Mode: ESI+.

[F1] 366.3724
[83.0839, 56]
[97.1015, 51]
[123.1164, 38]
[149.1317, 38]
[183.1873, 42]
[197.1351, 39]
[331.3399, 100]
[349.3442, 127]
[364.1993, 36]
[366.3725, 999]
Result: Likely the lipid FA 24:1 amide (C24H47NO, [M+H]+). Retention time: 743 s.

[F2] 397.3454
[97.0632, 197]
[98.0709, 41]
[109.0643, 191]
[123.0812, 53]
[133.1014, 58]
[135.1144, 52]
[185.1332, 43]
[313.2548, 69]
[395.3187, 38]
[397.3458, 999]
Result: Best ion formula, uncertain: C28H45O+. Retention time: 760 s.

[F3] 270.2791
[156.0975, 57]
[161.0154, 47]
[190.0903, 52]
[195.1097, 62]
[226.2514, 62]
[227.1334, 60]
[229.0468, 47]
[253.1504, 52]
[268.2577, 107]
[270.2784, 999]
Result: Best ion formula, uncertain: C17H36NO+. A better scan would help confirm this. Retention time: 756 s.

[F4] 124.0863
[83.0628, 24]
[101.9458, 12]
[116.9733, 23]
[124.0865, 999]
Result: The ion is C6H10N3+. A better scan would help confirm this. Retention time: 758 s.

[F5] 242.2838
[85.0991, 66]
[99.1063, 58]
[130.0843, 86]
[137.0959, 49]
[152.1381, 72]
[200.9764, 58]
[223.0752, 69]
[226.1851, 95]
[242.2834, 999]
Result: Best ion formula, uncertain: C16H36N+. Retention time: 752 s.

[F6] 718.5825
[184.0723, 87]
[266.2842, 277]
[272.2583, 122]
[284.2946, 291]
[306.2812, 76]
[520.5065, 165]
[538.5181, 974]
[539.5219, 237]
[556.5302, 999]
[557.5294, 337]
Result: The ion is C40H80NO9+. Retention time: 759 s.

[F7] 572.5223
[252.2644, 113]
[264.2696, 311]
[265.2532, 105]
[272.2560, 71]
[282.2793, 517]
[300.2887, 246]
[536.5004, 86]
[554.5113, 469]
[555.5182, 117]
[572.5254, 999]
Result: The ion is C34H70NO5+. Retention time: 770 s.

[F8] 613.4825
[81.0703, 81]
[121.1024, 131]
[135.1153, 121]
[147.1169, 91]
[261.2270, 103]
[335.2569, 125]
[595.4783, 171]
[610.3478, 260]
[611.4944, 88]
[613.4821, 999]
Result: Best ion formula, uncertain: C39H65O5+. Retention time: 737 s.

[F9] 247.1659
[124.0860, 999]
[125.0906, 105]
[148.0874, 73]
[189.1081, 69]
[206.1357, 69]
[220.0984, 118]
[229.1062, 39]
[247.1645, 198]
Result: Best ion formula, uncertain: C12H19N6+. A better scan would help confirm this. Retention time: 764 s.
Assigned peaks: m/z 124.0860 C6H10N3+ | m/z 247.1645 C12H19N6+ precursor

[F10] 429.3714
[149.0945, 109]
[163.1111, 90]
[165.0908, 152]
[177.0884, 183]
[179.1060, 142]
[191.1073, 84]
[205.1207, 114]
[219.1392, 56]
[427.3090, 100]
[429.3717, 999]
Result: Best ion formula, uncertain: C29H49O2+. Retention time: 763 s.

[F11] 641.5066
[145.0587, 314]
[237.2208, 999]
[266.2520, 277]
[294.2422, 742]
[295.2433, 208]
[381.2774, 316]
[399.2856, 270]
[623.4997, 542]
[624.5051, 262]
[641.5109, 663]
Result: Ion C36H69N2O7+, likely [M+H]+ of C36H68N2O7; structure open. Retention time: 774 s.

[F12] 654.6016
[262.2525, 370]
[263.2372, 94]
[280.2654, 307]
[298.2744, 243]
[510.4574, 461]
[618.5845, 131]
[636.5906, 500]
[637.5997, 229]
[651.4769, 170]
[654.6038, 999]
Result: Best ion formula, uncertain: C40H80NO5+. A better scan would help confirm this. Retention time: 748 s.

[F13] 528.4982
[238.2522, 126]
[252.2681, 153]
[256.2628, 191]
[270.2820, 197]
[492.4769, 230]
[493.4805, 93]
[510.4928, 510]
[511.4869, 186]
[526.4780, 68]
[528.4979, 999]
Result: The ion is C32H66NO4+. A better scan would help confirm this. Retention time: 746 s.

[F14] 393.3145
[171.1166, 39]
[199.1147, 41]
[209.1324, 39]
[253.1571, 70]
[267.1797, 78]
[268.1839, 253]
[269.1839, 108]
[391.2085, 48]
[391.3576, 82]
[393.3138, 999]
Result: Best ion formula, uncertain: C28H41O+. Retention time: 749 s.

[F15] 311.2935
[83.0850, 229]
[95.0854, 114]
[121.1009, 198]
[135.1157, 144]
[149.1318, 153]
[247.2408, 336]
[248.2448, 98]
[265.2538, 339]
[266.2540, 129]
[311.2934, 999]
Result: The ion is C20H39O2+. Class: Fatty Acyls. Retention time: 741 s.
Assigned peaks: m/z 83.0850 C6H11+ | m/z 95.0854 C7H11+ | m/z 121.1009 C9H13+ | m/z 135.1157 C10H15+ | m/z 149.1318 C11H17+ | m/z 247.2408 C18H31+ loss of C2H8O2 | m/z 311.2934 C20H39O2+ precursor

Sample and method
Source: Mus musculus
Instrument: maXis
Sample metadata: health: autism spectrum disorder model
Title: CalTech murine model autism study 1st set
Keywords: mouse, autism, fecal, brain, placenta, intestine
